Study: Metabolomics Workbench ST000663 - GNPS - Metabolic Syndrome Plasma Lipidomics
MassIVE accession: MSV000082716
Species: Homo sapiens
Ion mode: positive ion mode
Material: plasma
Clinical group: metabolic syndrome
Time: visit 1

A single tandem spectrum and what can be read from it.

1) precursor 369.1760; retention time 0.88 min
{313.1188, 100} C17H17N2O4+ loss of C4H8
{369.1815, 55} C21H25N2O4+ (precursor)
{133.0656, 32} C9H9O+
{173.0956, 29} C12H13O+ loss of C9H12N2O3
{83.0505, 15}
{145.0998, 13}
{257.0578, 10}
{269.1084, 10} C19H13N2+ loss of C2H12O4
{219.1023, 10} C13H15O3+ loss of C8H10N2O
{175.0133, 8}
{227.0470, 6}
{121.0651, 5} C8H9O+
{98.9794, 3}
{309.1736, 3}
-> Tentative composition C21H25N2O4+. (p = 0.71)
